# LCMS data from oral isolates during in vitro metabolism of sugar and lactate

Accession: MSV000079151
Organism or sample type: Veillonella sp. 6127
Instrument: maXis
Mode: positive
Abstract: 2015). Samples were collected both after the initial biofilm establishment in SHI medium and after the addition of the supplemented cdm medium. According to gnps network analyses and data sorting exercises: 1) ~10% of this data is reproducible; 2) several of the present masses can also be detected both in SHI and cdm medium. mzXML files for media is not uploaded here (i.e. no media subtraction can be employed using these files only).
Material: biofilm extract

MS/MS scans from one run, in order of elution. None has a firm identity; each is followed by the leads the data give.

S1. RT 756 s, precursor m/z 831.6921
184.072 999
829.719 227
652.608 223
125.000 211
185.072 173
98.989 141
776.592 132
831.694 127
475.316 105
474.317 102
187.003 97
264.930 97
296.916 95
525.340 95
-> Tentatively the lipid SM 42:1;O3 (C47H95N2O7P, [M+H]+). A better scan would help confirm this. (p = 0.67).
Assigned peaks: 125.000 = C2H6O4P+; 184.072 = C5H15NO4P+; 475.316 = C25H48O6P+; 831.694 = precursor

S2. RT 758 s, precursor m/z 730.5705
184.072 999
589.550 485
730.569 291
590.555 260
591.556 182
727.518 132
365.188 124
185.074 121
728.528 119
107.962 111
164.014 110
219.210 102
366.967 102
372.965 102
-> Ion formula probably C41H81NO7P+. Likely class: Glycerophospholipids. A better scan would help confirm this. (p = 0.85).
Assigned peaks: 184.072 = C5H15NO4P+; 219.210 = C16H27+; 589.550 = C39H73O3+ loss of C2H8NO4P; 730.569 = precursor

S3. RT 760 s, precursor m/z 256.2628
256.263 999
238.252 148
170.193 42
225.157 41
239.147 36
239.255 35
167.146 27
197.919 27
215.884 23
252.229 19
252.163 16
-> The ion is C16H34NO+. A better scan would help confirm this.

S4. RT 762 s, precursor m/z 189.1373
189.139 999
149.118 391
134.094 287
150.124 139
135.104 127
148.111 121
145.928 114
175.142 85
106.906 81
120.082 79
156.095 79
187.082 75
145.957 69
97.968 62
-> The ion is C12H17N2+. A better scan would help confirm this. (p = 0.97).
Assigned peaks: 120.082 = C8H10N+ loss of C4H7N; 134.094 = C9H12N+ loss of C3H5N; 148.111 = C10H14N+ loss of C2H3N; 189.139 = precursor

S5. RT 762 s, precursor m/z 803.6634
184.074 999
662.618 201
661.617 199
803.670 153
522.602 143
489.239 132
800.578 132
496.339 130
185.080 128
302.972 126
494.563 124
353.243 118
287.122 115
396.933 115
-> Ion formula probably C45H92N2O7P+.
Assigned peaks: 494.563 = C34H72N+; 496.339 = C24H51NO7P+; 522.602 = C36H76N+; 662.618 = C39H85NO4P+ loss of C6H7NO3; 803.670 = precursor

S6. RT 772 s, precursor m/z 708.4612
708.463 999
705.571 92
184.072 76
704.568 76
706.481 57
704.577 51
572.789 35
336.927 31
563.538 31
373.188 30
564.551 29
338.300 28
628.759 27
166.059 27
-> Ion formula probably C39H67NO8P+. A better scan would help confirm this.

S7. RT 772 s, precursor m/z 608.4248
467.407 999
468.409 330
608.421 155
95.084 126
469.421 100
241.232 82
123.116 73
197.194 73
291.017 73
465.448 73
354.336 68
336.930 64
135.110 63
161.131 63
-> Ion formula probably C31H63NO8P+. (p = 0.58).
Assigned peaks: 95.084 = C7H11+; 123.116 = C9H15+; 161.131 = C12H17+; 354.336 = C22H44NO2+; 467.407 = C29H55O4+ loss of C2H8NO4P; 608.421 = precursor

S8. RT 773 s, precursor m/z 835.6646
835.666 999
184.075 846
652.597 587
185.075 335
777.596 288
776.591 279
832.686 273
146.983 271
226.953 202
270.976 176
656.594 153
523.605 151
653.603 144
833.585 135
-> Tentatively the lipid SM 44:5;O2 (C49H91N2O6P, [M+H]+). A better scan would help confirm this. (p = 0.64).
Assigned peaks: 146.983 = C4H4O4P+; 776.591 = C46H83NO6P+ loss of C3H9N; 777.596 = C45H82N2O6P+ loss of C4H10; 835.666 = precursor

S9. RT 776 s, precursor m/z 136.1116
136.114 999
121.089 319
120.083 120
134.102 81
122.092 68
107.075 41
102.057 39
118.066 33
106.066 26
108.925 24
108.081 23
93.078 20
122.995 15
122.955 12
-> By mass alone: 108.081 C7H10N+.

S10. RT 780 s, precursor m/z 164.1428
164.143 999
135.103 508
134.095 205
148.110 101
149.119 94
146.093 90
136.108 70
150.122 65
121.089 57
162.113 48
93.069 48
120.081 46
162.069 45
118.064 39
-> Ion C11H18N+, likely [M+H]+ of C11H17N; structure open. A better scan would help confirm this. (p = 0.91).
Assigned peaks: 93.069 = C7H9+ loss of C4H9N; 120.081 = C8H10N+ loss of C3H8; 134.095 = C9H12N+ loss of C2H6; 148.110 = C10H14N+ loss of CH4; 164.143 = precursor

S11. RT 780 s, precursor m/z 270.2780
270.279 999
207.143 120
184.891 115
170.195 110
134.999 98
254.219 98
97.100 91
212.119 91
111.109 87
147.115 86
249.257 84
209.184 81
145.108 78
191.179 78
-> Ion formula probably C17H36NO+. A better scan would help confirm this.

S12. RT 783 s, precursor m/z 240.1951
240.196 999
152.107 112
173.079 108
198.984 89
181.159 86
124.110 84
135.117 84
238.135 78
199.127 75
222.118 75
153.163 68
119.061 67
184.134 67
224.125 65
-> Ion formula probably C14H26NO2+. A better scan would help confirm this.

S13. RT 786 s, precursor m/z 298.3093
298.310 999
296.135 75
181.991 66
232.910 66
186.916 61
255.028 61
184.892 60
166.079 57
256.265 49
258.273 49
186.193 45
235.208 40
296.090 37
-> Ion formula probably C19H40NO+. A better scan would help confirm this.

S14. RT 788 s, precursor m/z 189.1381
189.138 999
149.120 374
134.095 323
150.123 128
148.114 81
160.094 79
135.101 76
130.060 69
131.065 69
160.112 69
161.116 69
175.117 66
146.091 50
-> The ion is C12H17N2+. A better scan would help confirm this. (p = 0.97).
Assigned peaks: 134.095 = C9H12N+ loss of C3H5N; 160.112 = C11H14N+ loss of CH3N; 189.138 = precursor

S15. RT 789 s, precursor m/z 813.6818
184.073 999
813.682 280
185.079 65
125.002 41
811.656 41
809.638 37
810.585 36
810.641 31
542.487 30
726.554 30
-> Ion C47H94N2O6P+, likely [M+H]+ of C47H93N2O6P; structure open. (p = 0.83)

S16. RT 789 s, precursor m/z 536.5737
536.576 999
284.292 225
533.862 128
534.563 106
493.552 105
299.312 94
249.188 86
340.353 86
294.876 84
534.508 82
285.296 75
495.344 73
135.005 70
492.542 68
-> Ion formula probably C36H74NO+. This spectrum alone may not be enough to confirm it.

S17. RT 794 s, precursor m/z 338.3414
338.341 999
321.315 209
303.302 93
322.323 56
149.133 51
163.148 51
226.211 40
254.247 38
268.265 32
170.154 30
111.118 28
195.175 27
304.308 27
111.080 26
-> Tentatively the lipid FA 22:1 amide (C22H43NO, [M+H]+). (p = 0.56).
Assigned peaks: 111.080 = C7H11O+; 111.118 = C8H15+; 149.133 = C11H17+ loss of C11H27NO; 163.148 = C12H19+ loss of C10H25NO; 170.154 = C10H20NO+ loss of C12H24; 195.175 = C13H23O+ loss of C9H21N; 254.247 = C16H32NO+ loss of C6H12; 268.265 = C17H34NO+ loss of C5H10; 303.302 = C22H39+ loss of H2O + NH3; 321.315 = C22H41O+ loss of NH3; 338.341 = precursor

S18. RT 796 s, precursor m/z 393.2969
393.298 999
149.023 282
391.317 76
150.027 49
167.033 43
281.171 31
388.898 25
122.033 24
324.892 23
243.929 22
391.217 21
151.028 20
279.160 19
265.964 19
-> Ion formula probably C22H42NaO4+. A better scan would help confirm this.

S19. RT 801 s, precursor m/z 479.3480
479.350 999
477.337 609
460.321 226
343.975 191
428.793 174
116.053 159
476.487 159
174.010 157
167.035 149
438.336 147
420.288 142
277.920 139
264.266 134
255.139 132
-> Not annotated.

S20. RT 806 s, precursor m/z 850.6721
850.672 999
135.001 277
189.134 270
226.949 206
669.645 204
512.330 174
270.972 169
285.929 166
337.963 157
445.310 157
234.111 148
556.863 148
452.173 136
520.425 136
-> Ion formula probably C48H93NNaO9+. Another ion of the same compound would help confirm this. Much of the strong signal is not assigned to this ion.

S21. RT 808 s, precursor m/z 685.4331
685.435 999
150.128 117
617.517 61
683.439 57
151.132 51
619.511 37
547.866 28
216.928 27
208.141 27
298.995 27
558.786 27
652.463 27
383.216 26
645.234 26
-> The ion is C42H63NaO4P+. Another ion of the same compound would help confirm this.

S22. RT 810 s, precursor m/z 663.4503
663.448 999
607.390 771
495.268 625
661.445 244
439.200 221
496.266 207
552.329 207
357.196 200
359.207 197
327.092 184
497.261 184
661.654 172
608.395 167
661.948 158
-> The ion is C42H64O4P+. A better scan would help confirm this.

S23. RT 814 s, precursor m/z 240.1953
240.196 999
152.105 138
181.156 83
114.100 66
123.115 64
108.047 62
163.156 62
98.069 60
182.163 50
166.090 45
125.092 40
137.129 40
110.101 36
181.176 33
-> Ion formula probably C14H26NO2+. A better scan would help confirm this.

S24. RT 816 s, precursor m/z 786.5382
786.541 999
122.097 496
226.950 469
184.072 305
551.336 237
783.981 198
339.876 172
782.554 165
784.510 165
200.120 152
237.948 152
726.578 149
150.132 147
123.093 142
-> By mass alone: 123.093 C7H11N2+, 122.097 C8H12N+.

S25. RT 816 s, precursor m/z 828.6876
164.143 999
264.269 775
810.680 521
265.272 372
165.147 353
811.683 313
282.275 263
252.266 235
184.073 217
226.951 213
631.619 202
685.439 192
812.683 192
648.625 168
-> Tentatively the lipid PC O-40:2 (C48H94NO7P, [M+H]+). (p = 0.53).
Assigned peaks: 164.143 = C11H18N+; 252.266 = C17H34N+; 264.269 = C18H34N+; 810.680 = C48H93NO6P+ loss of H2O

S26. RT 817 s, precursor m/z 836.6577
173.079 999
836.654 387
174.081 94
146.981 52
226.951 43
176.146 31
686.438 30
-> Tentatively the lipid HexCer 41:1;O3 (C47H91NO9, [M+Na]+). Another ion of the same compound would help confirm this. (p = 0.68)

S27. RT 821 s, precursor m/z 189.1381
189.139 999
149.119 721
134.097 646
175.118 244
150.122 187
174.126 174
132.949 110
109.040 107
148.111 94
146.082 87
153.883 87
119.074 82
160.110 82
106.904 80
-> The ion is C12H17N2+. A better scan would help confirm this. (p = 0.97).
Assigned peaks: 134.097 = C9H12N+ loss of C3H5N; 148.111 = C10H14N+ loss of C2H3N; 189.139 = precursor

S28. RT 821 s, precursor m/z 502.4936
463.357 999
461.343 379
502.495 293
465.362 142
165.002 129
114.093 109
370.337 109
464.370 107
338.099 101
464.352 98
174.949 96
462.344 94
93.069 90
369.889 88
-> Ion formula probably C32H65NNaO+. Another ion of the same compound would help confirm this. Much of the strong signal is not assigned to this ion.

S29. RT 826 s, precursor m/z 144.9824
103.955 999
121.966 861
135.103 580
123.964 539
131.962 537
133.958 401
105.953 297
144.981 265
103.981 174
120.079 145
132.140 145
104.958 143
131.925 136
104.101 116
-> Likely inorganic or metal-containing ion. (p = 0.80)
